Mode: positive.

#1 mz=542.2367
274.1464 64 <C16H20NO3+>
366.2040 999
367.2097 237
542.2336 176 <C29H36NO9+ precursor>
-> Tentative composition C29H36NO9+. Confidence 0.77. Retention time: 3.2 min.

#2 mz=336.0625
230.0385 212 <C13H9ClNO+>
232.0306 80
258.0327 999 <C14H9ClNO2+ (loss of C2H6O3)>
259.0300 158
260.0286 307
286.0264 687 <C15H9ClNO3+ (loss of CH6O2)>
287.0303 131
288.0242 190
-> The ion is C16H15ClNO5+. Class: Benzene and substituted derivatives. Confidence 0.99. Retention time: 3.6 min.

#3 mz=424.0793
180.1029 57 <C10H14NO2+>
223.0618 89 <C11H11O5+>
230.0376 42 <C13H9ClNO+>
238.0509 42 <C14H8NO3+>
258.0309 62 <C14H9ClNO2+>
266.0452 117 <C9H13ClNO6+>
302.0214 999 <C15H9ClNO4+>
303.0237 160
304.0192 290
320.0339 51 <C15H11ClNO5+>
-> [M+H]+ of C19H18ClNO8; a weak lead is CCOC(=O)c1c(COCC(=O)O)nc(CO)c(C(=O)O)c1-c1ccccc1Cl or something close to it. Confidence 0.52. Retention time: 3.6 min.
Structure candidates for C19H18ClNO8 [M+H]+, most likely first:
- CCOC(=O)c1c(COCC(=O)O)nc(CO)c(C(=O)O)c1-c1ccccc1Cl 0.27
- CCOC(=O)c1c(COCC(=O)O)nc(C)c(C(=O)O)c1-c1c(O)cccc1Cl (in silico) 0.04
- none of these 0.69

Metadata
Source: Homo sapiens
MS platform: maXis
Study design: Plasma from patients with Staphylococcus aureus infection was profiled by untargeted LC-MS/MS to find infection biomarkers.
Material: plasma
Dataset: S aureus infection biomarkers
